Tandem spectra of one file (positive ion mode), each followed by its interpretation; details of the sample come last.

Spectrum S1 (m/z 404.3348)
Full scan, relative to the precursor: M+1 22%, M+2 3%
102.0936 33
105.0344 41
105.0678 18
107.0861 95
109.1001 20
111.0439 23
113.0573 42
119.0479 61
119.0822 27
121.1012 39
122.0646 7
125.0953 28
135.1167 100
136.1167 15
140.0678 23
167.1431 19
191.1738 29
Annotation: Fragments with one fitting formula: 125.0953 C8H13O+, 111.0439 C6H7O2+, 109.1001 C8H13+. It comes off at 435 s. Energy setting: 30.

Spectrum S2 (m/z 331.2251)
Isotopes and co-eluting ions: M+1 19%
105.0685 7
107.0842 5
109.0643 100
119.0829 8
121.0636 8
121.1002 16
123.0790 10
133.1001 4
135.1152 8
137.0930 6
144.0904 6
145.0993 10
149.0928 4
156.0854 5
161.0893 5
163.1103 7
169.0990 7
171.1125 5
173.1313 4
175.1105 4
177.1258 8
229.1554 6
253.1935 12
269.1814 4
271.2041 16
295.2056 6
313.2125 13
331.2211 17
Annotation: Tentatively hydroxyprogesterone, CC(=O)C1(O)CCC2C3CCC4=CC(=O)CCC4(C)C3CCC21C (C21H30O3, [M+H]+). Class: Steroids and steroid derivatives. It comes off at 436 s. Energy setting: 24.
Candidates for C21H30O3 [M+H]+, with the chance of each: 0.54 hydroxyprogesterone, CC(=O)C1(O)CCC2C3CCC4=CC(=O)CCC4(C)C3CCC21C; 0.11 16alpha-hydroxyprogesterone, CC(=O)C1C(O)CC2C3CCC4=CC(=O)CCC4(C)C3CCC21C; 0.05 CC(=O)C1CCC2(O)C3CCC4=CC(=O)CCC4(C)C3CCC12C; 0.05 CC(=O)C1(O)CC(C)C2C3CCC4=CC(=O)CCC4C3CCC21C; 0.03 15beta-Hydroxyprogesterone, CC(=O)C1CC(O)C2C3CCC4=CC(=O)CCC4(C)C3CCC12C; 0.22 other
Peaks: 105.0685 C8H9+; 107.0842 C8H11+; 109.0643 C7H9O+; 121.0636 C8H9O+; 121.1002 C9H13+; 123.0790 C8H11O+; 133.1001 C10H13+ loss of C11H18O3; 135.1152 C10H15+ loss of C11H16O3; 145.0993 C11H13+ loss of C10H18O3; 163.1103 C11H15O+ loss of C10H16O2; 173.1313 C13H17+ loss of C8H14O3; 177.1258 C12H17O+ loss of C9H14O2; 253.1935 C19H25+ loss of C2H6O3; 271.2041 C19H27O+ loss of C2H4O2; 331.2211 precursor

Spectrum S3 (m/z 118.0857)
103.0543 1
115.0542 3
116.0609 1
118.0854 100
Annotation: Ion formula C5H12NO2+; adduct and structure open. Possibly formed in the source. It comes off at 436 s. Energy setting: 7.

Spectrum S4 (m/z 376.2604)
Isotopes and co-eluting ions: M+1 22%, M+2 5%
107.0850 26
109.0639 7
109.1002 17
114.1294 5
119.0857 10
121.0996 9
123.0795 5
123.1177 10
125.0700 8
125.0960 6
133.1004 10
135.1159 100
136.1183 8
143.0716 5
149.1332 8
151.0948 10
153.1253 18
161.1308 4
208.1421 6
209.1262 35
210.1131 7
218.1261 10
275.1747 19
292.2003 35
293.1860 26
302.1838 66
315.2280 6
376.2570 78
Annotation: Fragments with one fitting formula: 135.1159 C10H15+, 133.1004 C10H13+, 125.0700 C6H9N2O+, 109.1002 C8H13+, 109.0639 C7H9O+, 107.0850 C8H11+. It comes off at 436 s. Energy setting: 28.

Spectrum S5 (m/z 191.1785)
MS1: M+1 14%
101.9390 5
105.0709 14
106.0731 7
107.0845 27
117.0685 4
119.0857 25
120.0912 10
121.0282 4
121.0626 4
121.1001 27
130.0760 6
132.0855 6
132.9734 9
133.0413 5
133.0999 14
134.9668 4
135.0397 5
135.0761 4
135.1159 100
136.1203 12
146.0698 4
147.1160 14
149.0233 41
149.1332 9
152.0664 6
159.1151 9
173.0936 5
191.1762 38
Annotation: Ion formula probably C14H23+. The call may need more than this one scan. It comes off at 437 s. Energy setting: 13.
Peaks: 107.0845 C8H11+ loss of C6H12; 119.0857 C9H11+ loss of C5H12; 121.1001 C9H13+ loss of C5H10; 133.0999 C10H13+ loss of C4H10; 135.1159 C10H15+ loss of C4H8; 147.1160 C11H15+ loss of C3H8; 191.1762 precursor

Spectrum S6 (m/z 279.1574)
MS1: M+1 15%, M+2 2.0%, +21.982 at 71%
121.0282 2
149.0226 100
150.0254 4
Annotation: C16H23O4+; most likely C16H22O4 as [M+H]+. No structure assigned. Class: Benzene and substituted derivatives. It comes off at 439 s. Energy setting: 20.
Candidates for C16H22O4 [M+H]+, with the chance of each: 0.30 Dibutyl phthalate, CCCCOC(=O)c1ccccc1C(=O)OCCCC; 0.15 Diisobutyl phthalate, CC(C)COC(=O)c1ccccc1C(=O)OCC(C)C; 0.03 MEHP, CCCCC(CC)COC(=O)c1ccccc1C(=O)O; 0.52 other
Peaks: 149.0226 C8H5O3+ loss of C8H18O

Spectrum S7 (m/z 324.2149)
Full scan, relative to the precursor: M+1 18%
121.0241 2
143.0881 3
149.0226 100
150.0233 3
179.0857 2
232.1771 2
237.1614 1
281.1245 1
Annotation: Tentatively Dipentyl phthalate, CCCCCOC(=O)c1ccccc1C(=O)OCCCCC or a related isomer (C18H26O4, [M+NH4]+). It comes off at 439 s. Energy setting: 23.
Candidates for C18H26O4 [M+NH4]+, with the chance of each: 0.34 Dipentyl phthalate, CCCCCOC(=O)c1ccccc1C(=O)OCCCCC; 0.66 other
Peaks: 149.0226 C8H5O3+ loss of C10H25NO

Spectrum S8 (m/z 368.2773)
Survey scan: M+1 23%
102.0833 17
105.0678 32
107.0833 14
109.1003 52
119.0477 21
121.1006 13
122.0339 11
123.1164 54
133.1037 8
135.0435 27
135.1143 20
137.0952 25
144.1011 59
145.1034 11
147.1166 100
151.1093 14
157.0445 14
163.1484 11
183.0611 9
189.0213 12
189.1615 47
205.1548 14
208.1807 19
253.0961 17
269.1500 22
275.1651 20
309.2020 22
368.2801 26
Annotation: Fragments with one fitting formula: 144.1011 C7H14NO2+, 137.0952 C9H13O+, 123.1164 C9H15+, 122.0339 C5H4N3O+, 121.1006 C9H13+, 109.1003 C8H13+. It comes off at 439 s. Energy setting: 27.

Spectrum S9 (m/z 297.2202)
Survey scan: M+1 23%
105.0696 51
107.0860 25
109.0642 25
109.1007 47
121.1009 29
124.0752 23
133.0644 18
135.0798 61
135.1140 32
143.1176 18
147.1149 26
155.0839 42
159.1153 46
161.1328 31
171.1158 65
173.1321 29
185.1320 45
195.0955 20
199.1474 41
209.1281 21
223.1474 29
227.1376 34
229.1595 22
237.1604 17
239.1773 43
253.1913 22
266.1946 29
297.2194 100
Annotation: Ion formula probably C21H29O+. It comes off at 440 s. Energy setting: 21.
Peaks: 105.0696 C8H9+ loss of C13H20O; 109.0642 C7H9O+ loss of C14H20; 109.1007 C8H13+ loss of C13H16O; 121.1009 C9H13+ loss of C12H16O; 133.0644 C9H9O+ loss of C12H20; 135.0798 C9H11O+ loss of C12H18; 147.1149 C11H15+ loss of C10H14O; 155.0839 C12H11+ loss of C9H18O; 159.1153 C12H15+ loss of C9H14O; 171.1158 C13H15+ loss of C8H14O; 173.1321 C13H17+ loss of C8H12O; 185.1320 C14H17+ loss of C7H12O; 199.1474 C15H19+ loss of C6H10O; 223.1474 C17H19+ loss of C4H10O; 239.1773 C18H23+ loss of C3H6O; 297.2194 precursor

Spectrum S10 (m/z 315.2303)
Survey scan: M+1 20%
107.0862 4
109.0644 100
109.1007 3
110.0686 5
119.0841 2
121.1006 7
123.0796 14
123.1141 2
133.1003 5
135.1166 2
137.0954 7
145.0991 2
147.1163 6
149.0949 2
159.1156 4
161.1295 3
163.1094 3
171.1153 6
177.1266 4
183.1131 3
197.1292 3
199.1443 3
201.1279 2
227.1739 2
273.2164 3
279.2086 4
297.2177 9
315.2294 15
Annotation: Tentatively progesterone, CC(=O)C1CCC2C3CCC4=CC(=O)CCC4(C)C3CCC12C (C21H30O2, [M+H]+). Class: Steroids and steroid derivatives. It comes off at 444 s. Energy setting: 23.
Candidates for C21H30O2 [M+H]+, with the chance of each: 0.58 progesterone, CC(=O)C1CCC2C3CCC4=CC(=O)CCC4(C)C3CCC12C; 0.08 C=C1CCC(O)CC1=CC=C1CCCC2(C)C(C(C)=O)CCC12; 0.07 CC(=O)C1CCC2C1CCC1(C)C2CCC2=CC(=O)CCC21C; 0.04 CC(C)C12CCC3C(CCC4=CC(=O)CCC43C)C1CCC2=O; 0.23 other
Peaks: 109.0644 C7H9O+; 121.1006 C9H13+ loss of C12H18O2; 123.0796 C8H11O+ loss of C13H20O; 133.1003 C10H13+ loss of C11H18O2; 137.0954 C9H13O+ loss of C12H18O; 147.1163 C11H15+ loss of C10H16O2; 171.1153 C13H15+ loss of C8H16O2; 315.2294 precursor

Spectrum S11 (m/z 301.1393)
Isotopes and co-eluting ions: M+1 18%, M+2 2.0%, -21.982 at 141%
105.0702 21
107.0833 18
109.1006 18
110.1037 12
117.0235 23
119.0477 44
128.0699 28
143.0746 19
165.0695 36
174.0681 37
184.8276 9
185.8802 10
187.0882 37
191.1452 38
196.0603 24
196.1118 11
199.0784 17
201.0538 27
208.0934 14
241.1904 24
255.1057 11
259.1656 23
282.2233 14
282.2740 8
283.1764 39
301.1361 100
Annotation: Fragments with one fitting formula: 128.0699 C6H10NO2+, 109.1006 C8H13+. It comes off at 444 s. Energy setting: 22.

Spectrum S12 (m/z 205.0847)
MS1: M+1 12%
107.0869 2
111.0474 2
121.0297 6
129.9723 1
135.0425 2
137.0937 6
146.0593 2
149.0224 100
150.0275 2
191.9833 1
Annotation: Ion formula C12H13O3+; adduct and structure open. This scan alone may not settle the call. It comes off at 445 s. Energy setting: 14.
Peaks: 149.0224 C8H5O3+ loss of C4H8

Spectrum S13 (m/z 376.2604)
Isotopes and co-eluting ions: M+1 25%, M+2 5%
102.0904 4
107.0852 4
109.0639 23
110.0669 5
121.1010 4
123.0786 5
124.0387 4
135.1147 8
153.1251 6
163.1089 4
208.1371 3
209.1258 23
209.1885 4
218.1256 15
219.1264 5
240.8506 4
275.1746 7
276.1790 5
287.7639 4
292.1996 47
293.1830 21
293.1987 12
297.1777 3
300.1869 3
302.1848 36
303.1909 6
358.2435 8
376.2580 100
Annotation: Fragments with one fitting formula: 124.0387 C6H6NO2+, 121.1010 C9H13+, 109.0639 C7H9O+, 107.0852 C8H11+, 102.0904 C5H12NO+. It comes off at 447 s. Energy setting: 28.

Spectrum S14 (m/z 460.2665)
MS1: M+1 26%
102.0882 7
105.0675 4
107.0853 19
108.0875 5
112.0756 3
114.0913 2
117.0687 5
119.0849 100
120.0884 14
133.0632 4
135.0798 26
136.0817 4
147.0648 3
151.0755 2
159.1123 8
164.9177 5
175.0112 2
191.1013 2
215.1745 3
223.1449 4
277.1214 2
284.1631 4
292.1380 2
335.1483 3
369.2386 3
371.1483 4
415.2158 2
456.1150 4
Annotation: Fragments with one fitting formula: 159.1123 C7H15N2O2+, 135.0798 C9H11O+, 119.0849 C9H11+, 117.0687 C9H9+, 107.0853 C8H11+. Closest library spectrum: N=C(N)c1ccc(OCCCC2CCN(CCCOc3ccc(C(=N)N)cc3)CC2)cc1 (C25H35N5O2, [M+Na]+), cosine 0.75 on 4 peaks; too weak to name it. It comes off at 448 s. Energy setting: 34.

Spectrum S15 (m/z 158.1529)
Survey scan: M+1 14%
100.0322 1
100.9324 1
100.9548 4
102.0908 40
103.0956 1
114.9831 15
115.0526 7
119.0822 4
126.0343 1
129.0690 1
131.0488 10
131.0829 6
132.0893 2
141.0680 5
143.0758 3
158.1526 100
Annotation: Ion formula probably C9H20NO+. The call may need more than this one scan. It comes off at 448 s. Energy setting: 10.

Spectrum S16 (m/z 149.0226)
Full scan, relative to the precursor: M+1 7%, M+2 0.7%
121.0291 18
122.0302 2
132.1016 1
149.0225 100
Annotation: Ion formula C8H5O3+; adduct and structure open. This scan alone may not settle the call. It comes off at 452 s. Energy setting: 9.

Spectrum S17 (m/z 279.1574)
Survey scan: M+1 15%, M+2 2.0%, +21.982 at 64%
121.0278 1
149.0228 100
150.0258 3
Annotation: C16H23O4+; most likely C16H22O4 as [M+H]+. No structure assigned. Class: Benzene and substituted derivatives. It comes off at 452 s. Energy setting: 20.
Candidates for C16H22O4 [M+H]+, with the chance of each: 0.30 Dibutyl phthalate, CCCCOC(=O)c1ccccc1C(=O)OCCCC; 0.15 Diisobutyl phthalate, CC(C)COC(=O)c1ccccc1C(=O)OCC(C)C; 0.03 MEHP, CCCCC(CC)COC(=O)c1ccccc1C(=O)O; 0.52 other
Peaks: 149.0228 C8H5O3+ loss of C8H18O

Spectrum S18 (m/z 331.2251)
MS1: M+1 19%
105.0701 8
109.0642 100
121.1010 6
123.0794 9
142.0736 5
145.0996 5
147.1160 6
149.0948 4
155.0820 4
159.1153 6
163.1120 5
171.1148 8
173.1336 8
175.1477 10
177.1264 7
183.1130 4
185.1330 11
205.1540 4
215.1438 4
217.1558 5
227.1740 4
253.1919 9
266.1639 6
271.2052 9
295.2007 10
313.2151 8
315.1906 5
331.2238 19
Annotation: Tentatively hydroxyprogesterone, CC(=O)C1(O)CCC2C3CCC4=CC(=O)CCC4(C)C3CCC21C (C21H30O3, [M+H]+). Class: Steroids and steroid derivatives. It comes off at 452 s. Energy setting: 24.
Candidates for C21H30O3 [M+H]+, with the chance of each: 0.54 hydroxyprogesterone, CC(=O)C1(O)CCC2C3CCC4=CC(=O)CCC4(C)C3CCC21C; 0.11 16alpha-hydroxyprogesterone, CC(=O)C1C(O)CC2C3CCC4=CC(=O)CCC4(C)C3CCC21C; 0.05 CC(=O)C1CCC2(O)C3CCC4=CC(=O)CCC4(C)C3CCC12C; 0.05 CC(=O)C1(O)CC(C)C2C3CCC4=CC(=O)CCC4C3CCC21C; 0.03 15beta-Hydroxyprogesterone, CC(=O)C1CC(O)C2C3CCC4=CC(=O)CCC4(C)C3CCC12C; 0.22 other
Peaks: 105.0701 C8H9+; 109.0642 C7H9O+; 121.1010 C9H13+; 123.0794 C8H11O+; 145.0996 C11H13+ loss of C10H18O3; 147.1160 C11H15+ loss of C10H16O3; 159.1153 C12H15+ loss of C9H16O3; 171.1148 C13H15+ loss of C8H16O3; 175.1477 C13H19+ loss of C8H12O3; 177.1264 C12H17O+ loss of C9H14O2; 313.2151 C21H29O2+ loss of H2O; 331.2238 precursor

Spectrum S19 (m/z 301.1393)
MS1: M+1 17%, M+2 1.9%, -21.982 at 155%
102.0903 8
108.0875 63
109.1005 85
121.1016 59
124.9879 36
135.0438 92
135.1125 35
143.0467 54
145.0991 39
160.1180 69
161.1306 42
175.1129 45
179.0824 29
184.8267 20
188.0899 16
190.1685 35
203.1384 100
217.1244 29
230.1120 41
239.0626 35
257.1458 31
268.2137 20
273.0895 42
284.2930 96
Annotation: Fragments with one fitting formula: 135.1125 C5H15N2O2+, 109.1005 C8H13+. It comes off at 453 s. Energy setting: 22.

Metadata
Organism or sample type: Homo sapiens
Acquired on: Agilent 6550 QTOF
This injection: clinical group: unexplained infertility; material: follicular fluid; method: RPLC positive mode; fertility status: UI; sample source: Follicular fluid
Title: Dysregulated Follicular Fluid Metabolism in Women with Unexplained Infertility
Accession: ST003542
